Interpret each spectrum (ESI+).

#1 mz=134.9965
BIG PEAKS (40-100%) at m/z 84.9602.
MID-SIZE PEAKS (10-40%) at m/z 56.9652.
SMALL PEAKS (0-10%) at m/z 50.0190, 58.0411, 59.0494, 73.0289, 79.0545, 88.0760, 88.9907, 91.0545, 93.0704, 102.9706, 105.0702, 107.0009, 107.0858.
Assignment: Reads as calcium adduct ion (CaC2H7O4+). The spectrum may be mixed. tR 4.3 min. Energy setting: 35.

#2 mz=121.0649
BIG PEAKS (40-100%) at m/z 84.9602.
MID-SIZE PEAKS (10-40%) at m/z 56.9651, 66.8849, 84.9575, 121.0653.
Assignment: Ion formula probably C8H9O+. May be an in-source fragment. Some main peaks are unassigned, so the spectrum may be mixed. The spectrum may be mixed. tR 4.3 min. Energy setting: 35.

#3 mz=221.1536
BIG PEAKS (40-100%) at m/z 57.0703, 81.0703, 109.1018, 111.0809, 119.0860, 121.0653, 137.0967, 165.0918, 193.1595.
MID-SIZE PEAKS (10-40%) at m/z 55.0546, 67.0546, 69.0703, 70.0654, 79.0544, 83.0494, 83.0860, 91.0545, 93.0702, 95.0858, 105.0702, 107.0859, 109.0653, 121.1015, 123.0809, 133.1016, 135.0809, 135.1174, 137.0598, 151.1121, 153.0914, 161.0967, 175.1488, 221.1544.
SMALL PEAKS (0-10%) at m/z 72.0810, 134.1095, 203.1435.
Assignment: Possibly a dimer of the ion at 111.0809. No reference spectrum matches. Formula: undetermined. Precursor loses CO to 193.1595, CH2O2 to 175.1488, C4H8 to 165.0918, C5H8 to 153.0914. Fragments with one fitting formula: 165.0918 C10H13O2+, 151.1121 C10H15O+, 137.0967 C9H13O+, 135.1174 C10H15+, 135.0809 C9H11O+, 133.1016 C10H13+, 123.0809 C8H11O+, 121.1015 C9H13+, 121.0653 C8H9O+, 119.0860 C9H11+, 111.0809 C7H11O+, 109.1018 C8H13+, 109.0653 C7H9O+, 107.0859 C8H11+, 105.0702 C8H9+, 95.0858 C7H11+, 93.0702 C7H9+, 91.0545 C7H7+, 83.0860 C6H11+, 83.0494 C5H7O+, 81.0703 C6H9+, 79.0544 C6H7+, 72.0810 C4H10N+, 70.0654 C4H8N+, 69.0703 C5H9+, 67.0546 C5H7+, 57.0703 C4H9+, 55.0546 C4H7+. tR 4.3 min. Energy setting: 35.

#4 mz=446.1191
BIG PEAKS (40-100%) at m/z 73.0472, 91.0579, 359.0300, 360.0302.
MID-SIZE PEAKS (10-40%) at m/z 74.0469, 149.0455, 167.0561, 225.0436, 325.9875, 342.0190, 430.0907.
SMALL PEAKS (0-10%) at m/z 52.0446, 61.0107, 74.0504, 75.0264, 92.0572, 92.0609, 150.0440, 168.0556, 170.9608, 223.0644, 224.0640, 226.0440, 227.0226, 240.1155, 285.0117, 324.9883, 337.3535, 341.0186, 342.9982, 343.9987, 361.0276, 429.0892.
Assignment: Reads as siloxane background ion. tR 4.3 min. Energy setting: 35.

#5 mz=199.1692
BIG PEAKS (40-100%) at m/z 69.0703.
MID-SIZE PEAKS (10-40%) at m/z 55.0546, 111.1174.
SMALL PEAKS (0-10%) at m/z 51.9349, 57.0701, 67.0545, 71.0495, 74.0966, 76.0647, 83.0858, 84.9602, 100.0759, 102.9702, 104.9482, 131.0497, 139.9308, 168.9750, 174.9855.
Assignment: Ion C12H23O2+, likely [M+H]+ of C12H22O2; structure open. tR 4.3 min. Energy setting: 35.
Peaks: 111.1174 C8H15+ (loss of C4H8O2); 83.0858 C6H11+; 69.0703 C5H9+; 57.0701 C4H9+; 55.0546 C4H7+

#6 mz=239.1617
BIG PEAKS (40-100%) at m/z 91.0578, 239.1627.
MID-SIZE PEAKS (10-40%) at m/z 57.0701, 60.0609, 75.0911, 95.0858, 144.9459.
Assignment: Reads as siloxane background ion. A better scan would help confirm this. The spectrum may be mixed. tR 4.3 min. Energy setting: 35.

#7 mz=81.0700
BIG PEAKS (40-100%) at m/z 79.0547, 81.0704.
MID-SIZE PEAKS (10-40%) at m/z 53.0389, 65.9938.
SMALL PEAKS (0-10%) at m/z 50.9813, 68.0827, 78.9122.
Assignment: Composition C6H9+; not identified further. A better scan would help confirm this. tR 4.3 min. Energy setting: 35.

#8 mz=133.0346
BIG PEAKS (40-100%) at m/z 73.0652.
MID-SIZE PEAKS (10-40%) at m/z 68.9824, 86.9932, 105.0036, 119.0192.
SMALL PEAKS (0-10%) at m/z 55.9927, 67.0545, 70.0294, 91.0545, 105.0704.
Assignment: Reads as magnesium adduct ion (MgC3H9O4+). The spectrum may be mixed. tR 4.3 min. Energy setting: 35.

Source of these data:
Sample origin: Vibrio cholerae
MS platform: Thermo Fusion Orbitrap
Method: rp pos
Material: bacterial cells
Strain: N16961 background
Study: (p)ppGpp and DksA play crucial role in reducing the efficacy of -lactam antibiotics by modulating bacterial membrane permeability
